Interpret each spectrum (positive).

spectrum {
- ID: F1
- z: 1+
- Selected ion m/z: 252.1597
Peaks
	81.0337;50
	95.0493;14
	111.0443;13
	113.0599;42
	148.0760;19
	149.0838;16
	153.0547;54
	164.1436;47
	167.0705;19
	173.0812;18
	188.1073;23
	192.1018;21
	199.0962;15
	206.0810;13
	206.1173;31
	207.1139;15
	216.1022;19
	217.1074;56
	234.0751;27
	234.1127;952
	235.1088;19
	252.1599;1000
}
The ion is C14H22NO3+. This ion alone may not settle the call. tR 2.1 min.

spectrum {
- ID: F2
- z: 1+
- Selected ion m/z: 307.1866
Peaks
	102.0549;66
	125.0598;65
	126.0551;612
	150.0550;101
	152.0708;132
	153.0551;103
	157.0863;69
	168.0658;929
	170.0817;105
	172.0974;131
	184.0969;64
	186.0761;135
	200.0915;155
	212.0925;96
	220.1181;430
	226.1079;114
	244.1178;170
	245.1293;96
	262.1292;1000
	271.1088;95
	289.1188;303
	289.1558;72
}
Losses from the precursor: C2H7N to 262.1292. Small ions: 172.0974 C8H14NO3+, 157.0863 C8H13O3+, 125.0598 C7H9O2+, 102.0549 C4H8NO2+. tR 2.1 min.

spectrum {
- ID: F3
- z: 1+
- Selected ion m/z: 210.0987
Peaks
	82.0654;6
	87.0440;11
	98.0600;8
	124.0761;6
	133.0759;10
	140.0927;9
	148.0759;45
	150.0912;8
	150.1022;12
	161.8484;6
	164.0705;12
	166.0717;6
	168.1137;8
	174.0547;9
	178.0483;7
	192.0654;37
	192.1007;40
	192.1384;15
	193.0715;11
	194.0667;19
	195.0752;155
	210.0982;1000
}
Best ion formula, uncertain: C8H12N5O2+. Estimated probability 0.64. tR 2.2 min.
Annotated peaks: 87.0440 = C4H7O2+; 98.0600 = C5H8NO+; 140.0927 = C5H10N5+ loss of C3H2O2; 166.0717 = C6H8N5O+ loss of C2H4O; 194.0667 = C7H8N5O2+ loss of CH4; 195.0752 = C7H9N5O2+•; 210.0982 = C8H12N5O2+ precursor

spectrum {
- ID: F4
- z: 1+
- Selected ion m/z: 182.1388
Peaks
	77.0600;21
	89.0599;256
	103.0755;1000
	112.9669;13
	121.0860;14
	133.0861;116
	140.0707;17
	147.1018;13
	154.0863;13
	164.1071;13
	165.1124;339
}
Likely Triethylene glycol monomethyl ether, COCCOCCOCCO (C7H16O4, [M+NH4]+). Class: Organooxygen compounds. Estimated probability 0.80. tR 2.2 min.
Ranked candidates for C7H16O4 [M+NH4]+: Triethylene glycol monomethyl ether, COCCOCCOCCO, p=0.80; none of these, p=0.20
Annotated peaks: 89.0599 = C4H9O2+ loss of C3H11NO2; 103.0755 = C5H11O2+ (*CCOCCOC); 133.0861 = C6H13O3+ loss of CH7NO; 165.1124 = C7H17O4+ loss of NH3

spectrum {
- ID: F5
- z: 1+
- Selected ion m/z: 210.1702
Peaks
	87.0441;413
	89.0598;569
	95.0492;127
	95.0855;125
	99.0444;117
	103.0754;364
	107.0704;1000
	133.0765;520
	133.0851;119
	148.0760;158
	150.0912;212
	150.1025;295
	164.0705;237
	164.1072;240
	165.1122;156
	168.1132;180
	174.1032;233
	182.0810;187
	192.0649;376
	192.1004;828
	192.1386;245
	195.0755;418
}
Losses from the precursor: C2H7N to 165.1122. Small ions: 165.1122 C7H17O4+, 150.1025 C8H12N3+, 107.0704 C4H11O3+. tR 2.2 min.

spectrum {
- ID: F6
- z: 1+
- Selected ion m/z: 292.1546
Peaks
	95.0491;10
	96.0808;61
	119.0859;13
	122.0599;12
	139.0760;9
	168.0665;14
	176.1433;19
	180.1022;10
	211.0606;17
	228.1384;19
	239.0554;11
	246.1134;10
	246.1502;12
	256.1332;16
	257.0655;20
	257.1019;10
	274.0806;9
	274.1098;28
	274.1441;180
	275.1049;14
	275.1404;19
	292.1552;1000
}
Ion C16H22NO4+, likely [M+H]+ of C16H21NO4; structure open. Estimated probability 0.87. tR 2.2 min.
Ranked candidates for C16H21NO4 [M+H]+: O=C1CC2CC3C(=O)C4(O)N5CCCC13C4(C2)C(O)CC5, p=0.10; none of these, p=0.90
Annotated peaks: 95.0491 = C6H7O+; 96.0808 = C6H10N+; 119.0859 = C9H11+; 122.0599 = C7H8NO+; 139.0760 = C8H11O2+; 168.0665 = C8H10NO3+; 176.1433 = C12H18N+; 180.1022 = C10H14NO2+; 228.1384 = C15H18NO+ loss of CH2O2 + H2O; 246.1134 = C14H16NO3+ loss of C2H6O; 256.1332 = C16H18NO2+ loss of 2 H2O; 274.1441 = C16H20NO3+ loss of H2O; 292.1552 = C16H22NO4+ precursor

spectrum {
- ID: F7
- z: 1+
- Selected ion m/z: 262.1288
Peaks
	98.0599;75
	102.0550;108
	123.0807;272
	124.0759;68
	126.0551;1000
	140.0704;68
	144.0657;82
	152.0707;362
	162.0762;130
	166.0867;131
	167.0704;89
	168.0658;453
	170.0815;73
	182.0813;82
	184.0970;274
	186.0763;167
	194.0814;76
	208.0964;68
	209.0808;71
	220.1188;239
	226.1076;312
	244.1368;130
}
Ion C11H20NO6+, likely [M+H]+ of C11H19NO6; structure open. Estimated probability 0.85. tR 2.3 min.
Annotated peaks: 98.0599 = C5H8NO+; 102.0550 = C4H8NO2+; 123.0807 = C8H11O+; 124.0759 = C7H10NO+; 126.0551 = C6H8NO2+; 140.0704 = C7H10NO2+; 144.0657 = C6H10NO3+; 152.0707 = C8H10NO2+; 162.0762 = C6H12NO4+; 166.0867 = C9H12NO2+ loss of C2H8O4; 167.0704 = C9H11O3+ loss of C2H9NO3; 168.0658 = C8H10NO3+ loss of C3H10O3; 170.0815 = C8H12NO3+ loss of C3H8O3; 182.0813 = C9H12NO3+ loss of C2H8O3; 184.0970 = C9H14NO3+ loss of C2H6O3; 186.0763 = C8H12NO4+ loss of C3H8O2; 194.0814 = C10H12NO3+ loss of CH8O3; 208.0964 = C11H14NO3+ loss of 3 H2O; 209.0808 = C11H13O4+ loss of 2 H2O + NH3; 220.1188 = C9H18NO5+ loss of C2H2O; 226.1076 = C11H16NO4+ loss of 2 H2O

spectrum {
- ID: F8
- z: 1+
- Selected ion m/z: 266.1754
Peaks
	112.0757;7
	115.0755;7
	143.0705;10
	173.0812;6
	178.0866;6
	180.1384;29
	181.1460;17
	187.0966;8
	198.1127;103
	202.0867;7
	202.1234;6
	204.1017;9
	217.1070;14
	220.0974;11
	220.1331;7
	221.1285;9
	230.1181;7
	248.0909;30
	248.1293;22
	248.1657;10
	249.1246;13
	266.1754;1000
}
Best ion formula, uncertain: C15H24NO3+. A better scan would help confirm this. Estimated probability 0.86. tR 2.3 min.
Annotated peaks: 112.0757 = C6H10NO+; 115.0755 = C6H11O2+; 143.0705 = C7H11O3+; 178.0866 = C10H12NO2+ loss of C5H12O; 180.1384 = C11H18NO+ loss of C4H6O2; 198.1127 = C10H16NO3+ loss of C5H8; 202.1234 = C13H16NO+ loss of C2H8O2; 204.1017 = C12H14NO2+ loss of C3H10O; 220.1331 = C13H18NO2+ loss of C2H6O; 248.1657 = C15H22NO2+ loss of H2O; 266.1754 = C15H24NO3+ precursor

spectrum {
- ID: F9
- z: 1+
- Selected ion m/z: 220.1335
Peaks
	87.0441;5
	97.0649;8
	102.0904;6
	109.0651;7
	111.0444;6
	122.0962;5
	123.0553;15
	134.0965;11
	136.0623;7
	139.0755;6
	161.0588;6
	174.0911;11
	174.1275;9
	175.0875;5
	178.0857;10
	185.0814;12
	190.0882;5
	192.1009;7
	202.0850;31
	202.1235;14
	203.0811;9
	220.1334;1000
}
Ion C13H18NO2+, likely [M+H]+ of C13H17NO2; structure open. tR 2.3 min.

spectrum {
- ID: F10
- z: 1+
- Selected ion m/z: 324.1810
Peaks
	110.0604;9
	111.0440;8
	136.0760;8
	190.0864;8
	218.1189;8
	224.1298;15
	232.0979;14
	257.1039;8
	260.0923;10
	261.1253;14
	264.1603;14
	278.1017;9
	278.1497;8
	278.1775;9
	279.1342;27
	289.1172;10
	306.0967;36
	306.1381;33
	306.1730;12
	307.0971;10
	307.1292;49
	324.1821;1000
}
Best ion formula, uncertain: C17H26NO5+. This ion alone may not settle the call. tR 2.3 min.

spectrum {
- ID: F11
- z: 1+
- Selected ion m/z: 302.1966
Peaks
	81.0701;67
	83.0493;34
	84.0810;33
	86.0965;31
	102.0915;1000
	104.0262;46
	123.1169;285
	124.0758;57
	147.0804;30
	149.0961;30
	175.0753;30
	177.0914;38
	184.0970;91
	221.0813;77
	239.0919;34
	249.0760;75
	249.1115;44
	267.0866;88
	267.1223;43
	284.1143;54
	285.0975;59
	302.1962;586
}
Ion C15H28NO5+, likely [M+H]+ of C15H27NO5; structure open. A better scan would help confirm this. Estimated probability 0.74. tR 2.4 min.
Ranked candidates for C15H27NO5 [M+H]+: CC1(C)CC(OC(=O)CCC(=O)O)CC(C)(C)N1CCO, p=0.42; CC(O)N1C(C)(C)CC(OC(=O)CCC(=O)O)CC1(C)C, p=0.03; none of these, p=0.55
Annotated peaks: 81.0701 = C6H9+; 102.0915 = C5H12NO+; 123.1169 = C9H15+; 124.0758 = C7H10NO+; 184.0970 = C9H14NO3+; 302.1962 = C15H28NO5+ precursor

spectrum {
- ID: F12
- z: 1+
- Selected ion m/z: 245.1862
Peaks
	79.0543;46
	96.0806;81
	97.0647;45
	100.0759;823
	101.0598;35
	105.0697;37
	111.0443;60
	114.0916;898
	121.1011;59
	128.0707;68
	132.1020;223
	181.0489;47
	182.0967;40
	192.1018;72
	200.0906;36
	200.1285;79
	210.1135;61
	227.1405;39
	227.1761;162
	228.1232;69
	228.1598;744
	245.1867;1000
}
Tentatively N-(6-aminohexanoyl)-6-aminohexanoic acid, NCCCCCC(=O)NCCCCCC(=O)O or a related isomer (C12H24N2O3, [M+H]+). Estimated probability 0.51. tR 2.4 min.
Ranked candidates for C12H24N2O3 [M+H]+: N-(6-aminohexanoyl)-6-aminohexanoic acid, NCCCCCC(=O)NCCCCCC(=O)O, p=0.37; none of these, p=0.63
Annotated peaks: 79.0543 = C6H7+; 96.0806 = C6H10N+; 97.0647 = C6H9O+; 100.0759 = C5H10NO+; 105.0697 = C8H9+; 111.0443 = C6H7O2+; 114.0916 = C6H12NO+; 121.1011 = C9H13+; 128.0707 = C6H10NO2+; 132.1020 = C6H14NO2+; 200.1285 = C10H18NO3+ loss of C2H7N; 227.1761 = C12H23N2O2+ loss of H2O; 228.1598 = C12H22NO3+ loss of NH3; 245.1867 = C12H25N2O3+ precursor

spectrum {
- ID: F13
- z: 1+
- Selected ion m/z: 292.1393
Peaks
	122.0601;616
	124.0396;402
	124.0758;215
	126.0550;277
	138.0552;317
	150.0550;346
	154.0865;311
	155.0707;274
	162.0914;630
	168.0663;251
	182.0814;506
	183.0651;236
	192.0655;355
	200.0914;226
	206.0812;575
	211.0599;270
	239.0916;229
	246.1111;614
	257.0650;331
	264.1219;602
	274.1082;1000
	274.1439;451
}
Ion C12H22NO7+, likely [M+H]+ of C12H21NO7; structure open. A better scan would help confirm this. Estimated probability 0.80. tR 2.4 min.
Annotated peaks: 122.0601 = C7H8NO+; 124.0396 = C6H6NO2+; 124.0758 = C7H10NO+; 126.0550 = C6H8NO2+; 138.0552 = C7H8NO2+; 150.0550 = C8H8NO2+; 154.0865 = C8H12NO2+; 155.0707 = C8H11O3+; 162.0914 = C10H12NO+; 182.0814 = C9H12NO3+; 183.0651 = C9H11O4+; 192.0655 = C10H10NO3+; 200.0914 = C9H14NO4+ loss of C3H8O3; 206.0812 = C11H12NO3+ loss of CH10O4; 211.0599 = C10H11O5+ loss of C2H11NO2; 239.0916 = C12H15O5+ loss of 2 H2O + NH3

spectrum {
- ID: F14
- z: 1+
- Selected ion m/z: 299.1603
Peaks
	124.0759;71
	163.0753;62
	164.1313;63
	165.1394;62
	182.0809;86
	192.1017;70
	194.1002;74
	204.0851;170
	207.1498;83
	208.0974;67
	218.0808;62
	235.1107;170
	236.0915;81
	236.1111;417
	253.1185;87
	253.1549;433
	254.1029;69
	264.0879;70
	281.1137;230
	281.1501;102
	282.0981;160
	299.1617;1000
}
Best ion formula, uncertain: C14H23N2O5+. Estimated probability 0.51. tR 2.5 min.
Annotated peaks: 124.0759 = C7H10NO+; 163.0753 = C10H11O2+; 164.1313 = C10H16N2+•; 165.1394 = C10H17N2+; 182.0809 = C9H12NO3+; 192.1017 = C11H14NO2+; 207.1498 = C12H19N2O+ loss of C2H4O4; 208.0974 = C11H14NO3+ loss of C3H9NO2; 218.0808 = C12H12NO3+ loss of C2H11NO2; 236.0915 = C12H14NO4+ loss of C2H9NO; 253.1185 = C12H17N2O4+ loss of C2H6O; 253.1549 = C13H21N2O3+ loss of CH2O2; 254.1029 = C12H16NO5+ loss of C2H7N; 281.1501 = C14H21N2O4+ loss of H2O; 299.1617 = C14H23N2O5+ precursor

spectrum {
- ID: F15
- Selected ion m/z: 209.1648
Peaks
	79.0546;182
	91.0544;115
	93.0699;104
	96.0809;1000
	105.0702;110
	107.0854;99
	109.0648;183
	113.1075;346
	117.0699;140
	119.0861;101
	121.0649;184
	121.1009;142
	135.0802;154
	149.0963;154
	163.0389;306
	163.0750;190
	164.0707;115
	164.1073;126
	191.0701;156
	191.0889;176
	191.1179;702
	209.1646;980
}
The ion is C12H21N2O+. A better scan would help confirm this. Estimated probability 0.94. tR 2.5 min.
Annotated peaks: 79.0546 = C6H7+; 91.0544 = C7H7+; 93.0699 = C7H9+; 96.0809 = C6H10N+; 105.0702 = C8H9+; 107.0854 = C8H11+; 109.0648 = C7H9O+; 113.1075 = C6H13N2+ loss of C6H8O; 117.0699 = C9H9+ loss of C3H12N2O; 119.0861 = C9H11+ loss of C3H10N2O; 121.0649 = C8H9O+ loss of C4H12N2; 121.1009 = C9H13+ loss of C3H8N2O; 135.0802 = C9H11O+ loss of C3H10N2; 149.0963 = C10H13O+ loss of C2H8N2; 164.1073 = C10H14NO+ loss of C2H7N; 209.1646 = C12H21N2O+ precursor

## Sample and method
Source given for the study: environmental samples
Instrument: Q Exactive
Study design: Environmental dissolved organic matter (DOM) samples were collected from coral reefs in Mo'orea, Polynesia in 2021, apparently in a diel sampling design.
Material: reef water dissolved organic matter
Setting: coral reef
Project: Moorea2021 Diel PearlJam Recharge
